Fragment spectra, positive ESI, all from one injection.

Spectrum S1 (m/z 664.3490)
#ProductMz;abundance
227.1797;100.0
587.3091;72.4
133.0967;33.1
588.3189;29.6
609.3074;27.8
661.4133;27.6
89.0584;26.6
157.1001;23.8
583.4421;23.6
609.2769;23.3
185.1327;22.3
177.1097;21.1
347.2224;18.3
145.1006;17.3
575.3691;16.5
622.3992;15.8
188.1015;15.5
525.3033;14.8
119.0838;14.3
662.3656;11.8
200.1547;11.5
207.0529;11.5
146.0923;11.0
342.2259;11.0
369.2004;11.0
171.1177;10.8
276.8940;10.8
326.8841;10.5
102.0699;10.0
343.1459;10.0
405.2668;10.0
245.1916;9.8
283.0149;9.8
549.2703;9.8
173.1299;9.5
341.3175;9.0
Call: Small ions: 146.0923 C5H12N3O2+, 145.1006 C11H13+, 133.0967 C5H13N2O2+. Retention time: 347 s.

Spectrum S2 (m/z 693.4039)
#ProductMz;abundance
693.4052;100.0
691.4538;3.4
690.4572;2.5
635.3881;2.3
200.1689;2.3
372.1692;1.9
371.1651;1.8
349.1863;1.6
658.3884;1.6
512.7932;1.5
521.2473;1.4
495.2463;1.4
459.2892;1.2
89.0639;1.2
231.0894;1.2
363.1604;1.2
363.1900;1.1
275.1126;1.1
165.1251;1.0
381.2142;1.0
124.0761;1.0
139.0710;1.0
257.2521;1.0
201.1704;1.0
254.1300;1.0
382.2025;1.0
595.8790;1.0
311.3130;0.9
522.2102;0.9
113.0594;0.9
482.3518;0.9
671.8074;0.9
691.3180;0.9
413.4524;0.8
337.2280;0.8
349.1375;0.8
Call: Tentative composition C32H62NaO14+. Another ion of the same compound would help confirm this. Retention time: 341 s.

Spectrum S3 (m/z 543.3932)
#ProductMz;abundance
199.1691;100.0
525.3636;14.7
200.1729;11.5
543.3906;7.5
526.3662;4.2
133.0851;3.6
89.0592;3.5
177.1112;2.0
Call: Tentatively 2-Nonylquinolin-4(1h)-One, CCCCCCCCCc1cc(=O)c2ccccc2[nH]1 or a related isomer (C18H25NO, [2M+H]+). Another ion of the same compound would help confirm this. Confidence 0.53. Retention time: 338 s.
Peak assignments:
m/z 543.3906 precursor
m/z 199.1691 C12H23O2+

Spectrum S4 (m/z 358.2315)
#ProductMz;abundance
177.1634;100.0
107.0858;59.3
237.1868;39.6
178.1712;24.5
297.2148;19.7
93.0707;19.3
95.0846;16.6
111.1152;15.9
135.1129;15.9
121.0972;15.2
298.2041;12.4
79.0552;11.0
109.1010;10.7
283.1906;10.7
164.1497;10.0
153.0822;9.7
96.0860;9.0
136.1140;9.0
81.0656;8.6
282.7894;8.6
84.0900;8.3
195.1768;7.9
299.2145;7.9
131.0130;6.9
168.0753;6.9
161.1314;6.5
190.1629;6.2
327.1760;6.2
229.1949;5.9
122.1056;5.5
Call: Tentative composition C21H32N3S+. This scan alone may not settle the call. Confidence 0.79. Retention time: 343 s.
Peak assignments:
m/z 229.1949 C17H25+
m/z 190.1629 C10H24NS+
m/z 177.1634 C13H21+
m/z 161.1314 C12H17+
m/z 109.1010 C8H13+
m/z 107.0858 C8H11+
m/z 95.0846 C7H11+
m/z 93.0707 C7H9+
Chance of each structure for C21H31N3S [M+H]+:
CC(C=CC1=C(C)CCCC1(C)C)=CC=CC(C)=CC=NNC(N)=S, p=0.15
none of these, p=0.85

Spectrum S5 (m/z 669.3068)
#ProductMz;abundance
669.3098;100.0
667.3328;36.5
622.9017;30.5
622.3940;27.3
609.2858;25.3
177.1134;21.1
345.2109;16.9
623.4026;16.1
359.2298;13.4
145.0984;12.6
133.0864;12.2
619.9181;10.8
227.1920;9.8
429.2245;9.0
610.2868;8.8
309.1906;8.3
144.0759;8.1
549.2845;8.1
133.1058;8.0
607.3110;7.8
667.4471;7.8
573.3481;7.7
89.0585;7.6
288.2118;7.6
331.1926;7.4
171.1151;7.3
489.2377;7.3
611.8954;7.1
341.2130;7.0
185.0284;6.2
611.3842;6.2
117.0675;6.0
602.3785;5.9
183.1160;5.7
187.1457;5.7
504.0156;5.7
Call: Tentative composition C31H50NaO14+. This scan alone may not settle the call. Retention time: 344 s.

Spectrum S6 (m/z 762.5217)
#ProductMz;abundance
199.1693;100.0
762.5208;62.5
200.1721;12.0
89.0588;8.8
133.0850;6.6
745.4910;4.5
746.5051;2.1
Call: Likely CCCCCCCCCC(=O)OCCOCCOCCOCCOCCOCCOCCOCCOCCOCCOCCOCCOCCO (C36H72O15, [M+NH4]+). Class: Fatty Acyls. Confidence 0.73. Retention time: 339 s.
Peak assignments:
m/z 762.5208 precursor
m/z 745.4910 C36H73O15+ (NH3 lost)
m/z 199.1693 C12H23O2+ (*CCOC(=O)CCCCCCCCC)
m/z 133.0850 C6H13O3+ (*CCOCCOCCO)
m/z 89.0588 C4H9O2+ (*CCOCCO)
Chance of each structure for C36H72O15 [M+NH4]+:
CCCCCCCCCC(=O)OCCOCCOCCOCCOCCOCCOCCOCCOCCOCCOCCOCCOCCO, p=0.73
none of these, p=0.27

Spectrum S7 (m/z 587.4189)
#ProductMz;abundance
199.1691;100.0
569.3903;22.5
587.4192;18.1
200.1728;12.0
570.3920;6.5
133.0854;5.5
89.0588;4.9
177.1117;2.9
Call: Formula candidates: C30H59N4O5S+, score 0.14. Small ions: 133.0854 C6H13O3+. Retention time: 338 s.

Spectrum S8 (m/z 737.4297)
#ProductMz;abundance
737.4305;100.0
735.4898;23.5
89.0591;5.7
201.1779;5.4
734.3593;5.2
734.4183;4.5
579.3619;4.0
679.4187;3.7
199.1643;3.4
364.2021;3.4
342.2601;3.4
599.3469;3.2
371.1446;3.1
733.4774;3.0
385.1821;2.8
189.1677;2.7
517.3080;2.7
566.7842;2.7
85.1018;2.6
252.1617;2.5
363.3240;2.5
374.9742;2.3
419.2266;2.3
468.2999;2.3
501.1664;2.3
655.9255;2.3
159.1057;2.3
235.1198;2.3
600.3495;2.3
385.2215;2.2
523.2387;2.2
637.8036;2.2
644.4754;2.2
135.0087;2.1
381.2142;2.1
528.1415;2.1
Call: Tentative composition C34H66NaO15+. Another ion of the same compound would help confirm this. Retention time: 342 s.

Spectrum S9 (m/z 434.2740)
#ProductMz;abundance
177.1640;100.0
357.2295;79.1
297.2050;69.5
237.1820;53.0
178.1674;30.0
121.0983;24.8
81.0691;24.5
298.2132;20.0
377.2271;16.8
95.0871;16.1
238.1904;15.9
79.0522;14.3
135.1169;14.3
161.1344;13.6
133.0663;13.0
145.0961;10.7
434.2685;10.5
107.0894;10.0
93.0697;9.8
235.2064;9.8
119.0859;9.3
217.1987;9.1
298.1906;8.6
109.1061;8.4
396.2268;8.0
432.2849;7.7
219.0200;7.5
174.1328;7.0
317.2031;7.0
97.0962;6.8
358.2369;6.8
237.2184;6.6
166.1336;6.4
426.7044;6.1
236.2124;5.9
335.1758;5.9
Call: Ion formula C21H40NO8+; adduct and structure open. This scan alone may not settle the call. Retention time: 343 s.

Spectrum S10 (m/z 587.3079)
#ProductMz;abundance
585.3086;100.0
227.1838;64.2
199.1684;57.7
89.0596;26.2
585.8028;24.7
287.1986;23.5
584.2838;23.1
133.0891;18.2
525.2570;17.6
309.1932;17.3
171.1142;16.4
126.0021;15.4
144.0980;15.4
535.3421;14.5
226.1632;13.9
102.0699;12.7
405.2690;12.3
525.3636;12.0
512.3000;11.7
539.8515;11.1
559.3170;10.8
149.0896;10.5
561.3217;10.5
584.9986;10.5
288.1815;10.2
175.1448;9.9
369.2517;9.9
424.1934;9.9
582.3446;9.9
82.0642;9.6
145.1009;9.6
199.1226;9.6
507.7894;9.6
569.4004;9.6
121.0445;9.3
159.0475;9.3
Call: Tentative composition C29H47O12+. This scan alone may not settle the call. Some main peaks are unassigned, so the spectrum may be mixed. Retention time: 346 s.

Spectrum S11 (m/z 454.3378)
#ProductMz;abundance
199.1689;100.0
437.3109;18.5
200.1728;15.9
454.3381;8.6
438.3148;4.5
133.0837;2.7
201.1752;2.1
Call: Likely CCCCCCCCCC(=O)OCCOCCOCCOCCOCCOCCO (C22H44O8, [M+NH4]+). Class: Fatty Acyls. Confidence 0.77. Retention time: 337 s.
Peak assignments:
m/z 454.3381 precursor
m/z 437.3109 C22H45O8+ (NH3 lost)
m/z 199.1689 C12H23O2+ (*CCOC(=O)CCCCCCCCC)
Chance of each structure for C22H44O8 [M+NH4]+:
CCCCCCCCCC(=O)OCCOCCOCCOCCOCCOCCO, p=0.77
none of these, p=0.23

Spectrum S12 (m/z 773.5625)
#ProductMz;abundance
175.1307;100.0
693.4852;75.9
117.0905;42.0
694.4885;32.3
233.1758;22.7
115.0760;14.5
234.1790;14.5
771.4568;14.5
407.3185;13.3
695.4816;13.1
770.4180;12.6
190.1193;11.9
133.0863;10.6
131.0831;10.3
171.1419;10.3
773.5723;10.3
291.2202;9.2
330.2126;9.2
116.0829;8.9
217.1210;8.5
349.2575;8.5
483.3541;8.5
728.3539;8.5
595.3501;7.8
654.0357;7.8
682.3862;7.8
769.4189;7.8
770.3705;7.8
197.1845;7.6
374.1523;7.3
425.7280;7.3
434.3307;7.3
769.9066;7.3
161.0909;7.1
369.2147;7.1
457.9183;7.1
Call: Tentative composition C39H81O14+. This scan alone may not settle the call. Retention time: 348 s.

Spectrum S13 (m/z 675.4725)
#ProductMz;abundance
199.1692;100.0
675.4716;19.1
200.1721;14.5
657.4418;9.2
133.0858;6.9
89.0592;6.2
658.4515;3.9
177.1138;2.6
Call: Tentative composition C32H68NO13+. The selected precursor is its M+1 isotope peak. Confidence 0.71. Retention time: 340 s.

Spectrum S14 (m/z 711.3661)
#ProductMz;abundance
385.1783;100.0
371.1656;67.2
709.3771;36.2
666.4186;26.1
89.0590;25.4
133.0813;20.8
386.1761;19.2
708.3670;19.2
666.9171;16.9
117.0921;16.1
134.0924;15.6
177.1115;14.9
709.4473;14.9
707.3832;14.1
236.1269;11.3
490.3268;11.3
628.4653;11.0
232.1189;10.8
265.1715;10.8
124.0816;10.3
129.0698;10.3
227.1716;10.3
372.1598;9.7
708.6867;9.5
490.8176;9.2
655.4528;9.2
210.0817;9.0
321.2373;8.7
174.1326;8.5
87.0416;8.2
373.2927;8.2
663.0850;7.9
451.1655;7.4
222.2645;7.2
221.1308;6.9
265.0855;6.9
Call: Small ions: 129.0698 C10H9+, 89.0590 C4H9O2+. Retention time: 344 s.

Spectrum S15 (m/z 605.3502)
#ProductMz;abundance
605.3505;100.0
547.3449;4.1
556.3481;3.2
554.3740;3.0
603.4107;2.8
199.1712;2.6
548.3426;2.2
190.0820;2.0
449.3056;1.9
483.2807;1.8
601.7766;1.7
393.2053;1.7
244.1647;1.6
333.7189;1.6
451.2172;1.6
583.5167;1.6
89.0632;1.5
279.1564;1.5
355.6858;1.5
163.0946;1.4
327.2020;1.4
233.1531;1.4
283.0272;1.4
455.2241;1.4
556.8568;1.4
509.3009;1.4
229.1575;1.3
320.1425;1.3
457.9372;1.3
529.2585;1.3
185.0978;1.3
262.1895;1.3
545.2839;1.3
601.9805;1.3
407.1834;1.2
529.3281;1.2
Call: Tentative composition C28H54NaO12+. This scan alone may not settle the call. Retention time: 341 s.

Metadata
Organism or sample type: Homo sapiens
MS platform: maXis impact HD
Preparation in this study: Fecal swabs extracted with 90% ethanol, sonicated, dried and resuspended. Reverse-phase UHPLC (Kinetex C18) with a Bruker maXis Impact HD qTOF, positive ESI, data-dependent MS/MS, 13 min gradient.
Material: stool (fecal swab)
Method: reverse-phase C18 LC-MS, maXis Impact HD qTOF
Extract: 90% ethanol-water
Project: American Gut Phase 1 - Metabolomics
